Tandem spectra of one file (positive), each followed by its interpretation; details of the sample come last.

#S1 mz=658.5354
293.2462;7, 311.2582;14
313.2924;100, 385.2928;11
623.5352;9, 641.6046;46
The ion is C41H72NO5+. This scan alone may not settle the call. Some main peaks are unassigned, so the spectrum may be mixed. It comes off at 3324 s.

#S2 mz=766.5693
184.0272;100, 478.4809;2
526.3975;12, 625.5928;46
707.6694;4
Ion formula probably C44H81NO7P+. Class: Glycerophospholipids. Confidence 0.76. It comes off at 3140 s.

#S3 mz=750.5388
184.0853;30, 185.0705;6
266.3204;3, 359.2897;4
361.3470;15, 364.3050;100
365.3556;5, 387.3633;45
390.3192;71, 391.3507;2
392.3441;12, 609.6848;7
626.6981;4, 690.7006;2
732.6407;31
Ion formula probably C43H77NO7P+. This scan alone may not settle the call. It comes off at 3277 s.

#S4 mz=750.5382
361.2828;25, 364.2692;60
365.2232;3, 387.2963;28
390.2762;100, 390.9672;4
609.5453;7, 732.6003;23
Ion formula probably C43H77NO7P+. It comes off at 3215 s.

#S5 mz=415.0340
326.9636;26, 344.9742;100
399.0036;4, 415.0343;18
Reads as inorganic or metal-containing ion. Confidence 0.80. It comes off at 3120 s.

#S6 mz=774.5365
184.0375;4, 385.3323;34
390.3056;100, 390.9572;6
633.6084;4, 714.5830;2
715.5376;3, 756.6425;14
The ion is C45H77NO7P+. This scan alone may not settle the call. It comes off at 3162 s.

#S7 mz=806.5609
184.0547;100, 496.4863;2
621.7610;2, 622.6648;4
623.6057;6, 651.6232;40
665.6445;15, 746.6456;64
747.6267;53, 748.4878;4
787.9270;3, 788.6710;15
Ion formula probably C46H81NO8P+. This scan alone may not settle the call. Some main peaks are unassigned, so the spectrum may be mixed. It comes off at 3225 s.

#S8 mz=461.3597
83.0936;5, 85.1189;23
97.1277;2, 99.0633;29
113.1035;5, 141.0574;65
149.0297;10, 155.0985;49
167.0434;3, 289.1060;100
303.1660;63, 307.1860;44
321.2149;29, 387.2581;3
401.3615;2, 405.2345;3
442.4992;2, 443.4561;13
Ion formula probably C29H49O4+. This scan alone may not settle the call. Some main peaks are unassigned, so the spectrum may be mixed. It comes off at 3102 s.

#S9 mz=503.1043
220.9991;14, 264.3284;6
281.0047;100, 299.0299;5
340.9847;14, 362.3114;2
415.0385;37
Reads as siloxane background ion. This scan alone may not settle the call. Confidence 0.93. It comes off at 3118 s.

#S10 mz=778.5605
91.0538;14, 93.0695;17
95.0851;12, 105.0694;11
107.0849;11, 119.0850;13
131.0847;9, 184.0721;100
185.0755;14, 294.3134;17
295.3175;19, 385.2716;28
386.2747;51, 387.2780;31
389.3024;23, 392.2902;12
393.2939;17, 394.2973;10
Low-mass fragments fit 131.0847 C10H11+, 119.0850 C9H11+, 107.0849 C8H11+, 105.0694 C8H9+, 95.0851 C7H11+, 93.0695 C7H9+, 91.0538 C7H7+. Formula: undetermined. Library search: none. It comes off at 3313 s.

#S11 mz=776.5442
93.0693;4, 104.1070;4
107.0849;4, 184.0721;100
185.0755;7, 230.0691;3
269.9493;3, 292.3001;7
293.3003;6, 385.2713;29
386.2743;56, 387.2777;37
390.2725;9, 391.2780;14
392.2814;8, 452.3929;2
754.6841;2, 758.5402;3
Ion formula probably C45H77NO7P+. What was isolated is the M+2 isotope of that ion. Confidence 0.67. It comes off at 3110 s.

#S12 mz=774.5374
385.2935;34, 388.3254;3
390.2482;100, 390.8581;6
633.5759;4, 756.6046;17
Ion formula probably C45H77NO7P+. It comes off at 3100 s.

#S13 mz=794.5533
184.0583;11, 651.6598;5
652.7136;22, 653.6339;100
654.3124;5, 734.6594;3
Ion formula probably C45H79NO8P+. What was isolated is the M+2 isotope of that ion. It comes off at 3239 s.

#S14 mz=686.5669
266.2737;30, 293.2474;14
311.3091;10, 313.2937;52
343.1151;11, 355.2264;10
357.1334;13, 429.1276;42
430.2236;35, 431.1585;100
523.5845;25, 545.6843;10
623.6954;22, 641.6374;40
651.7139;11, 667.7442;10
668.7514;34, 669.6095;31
Ion formula probably C43H76NO5+. This scan alone may not settle the call. Some main peaks are unassigned, so the spectrum may be mixed. It comes off at 3337 s.

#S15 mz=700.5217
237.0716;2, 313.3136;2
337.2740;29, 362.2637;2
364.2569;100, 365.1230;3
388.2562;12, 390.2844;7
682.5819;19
The ion is C39H75NO7P+. This scan alone may not settle the call. Some main peaks are unassigned, so the spectrum may be mixed. It comes off at 3173 s.

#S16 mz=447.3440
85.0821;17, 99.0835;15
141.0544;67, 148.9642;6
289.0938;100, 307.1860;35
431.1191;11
Ion C28H47O4+, likely [M+H]+ of C28H46O4; structure open. Some main peaks are unassigned, so the spectrum may be mixed. It comes off at 3083 s.

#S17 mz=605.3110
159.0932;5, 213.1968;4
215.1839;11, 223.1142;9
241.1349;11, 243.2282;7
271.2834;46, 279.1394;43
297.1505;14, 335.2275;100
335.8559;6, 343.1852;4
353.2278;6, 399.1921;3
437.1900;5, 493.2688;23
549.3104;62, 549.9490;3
The ion is C33H51O6P2+. This scan alone may not settle the call. It comes off at 3229 s.

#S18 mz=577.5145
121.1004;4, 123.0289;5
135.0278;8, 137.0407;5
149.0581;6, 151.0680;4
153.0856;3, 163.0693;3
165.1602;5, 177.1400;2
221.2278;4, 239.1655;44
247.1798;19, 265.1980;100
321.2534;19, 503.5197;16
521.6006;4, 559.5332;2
Ion formula probably C37H69O4+. This scan alone may not settle the call. It comes off at 3219 s.

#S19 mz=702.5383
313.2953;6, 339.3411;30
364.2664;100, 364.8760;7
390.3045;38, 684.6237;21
Ion formula probably C39H77NO7P+. It comes off at 3334 s.

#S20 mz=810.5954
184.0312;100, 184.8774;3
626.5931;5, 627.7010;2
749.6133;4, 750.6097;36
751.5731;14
Ion formula probably C46H85NO8P+. This scan alone may not settle the call. It comes off at 3331 s.

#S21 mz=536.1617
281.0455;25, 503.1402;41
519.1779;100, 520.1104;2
Reads as siloxane background ion. This scan alone may not settle the call. Confidence 0.93. It comes off at 3113 s.

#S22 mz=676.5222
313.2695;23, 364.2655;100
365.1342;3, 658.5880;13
The ion is C37H75NO7P+. This scan alone may not settle the call. It comes off at 3326 s.

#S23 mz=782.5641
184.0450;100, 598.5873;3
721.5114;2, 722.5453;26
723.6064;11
Precursor loses C2H4O2 to 722.5453. Ion formula probably C44H81NO8P+. It comes off at 3092 s.

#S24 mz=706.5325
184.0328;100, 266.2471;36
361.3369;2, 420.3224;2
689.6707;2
Ion formula probably C38H77NO8P+. This scan alone may not settle the call. It comes off at 3168 s.

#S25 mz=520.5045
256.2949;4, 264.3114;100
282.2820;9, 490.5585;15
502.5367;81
The ion is C34H66NO2+. This scan alone may not settle the call. Some main peaks are unassigned, so the spectrum may be mixed. It comes off at 3172 s.

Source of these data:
Organism or sample type: Mus musculus
Instrument: LTQ Orbitrap Velos Pro
Method: lipidomics LC-MS/MS positive mode, LTQ Orbitrap Velos Pro
Time: 7 days
Material: lung
Data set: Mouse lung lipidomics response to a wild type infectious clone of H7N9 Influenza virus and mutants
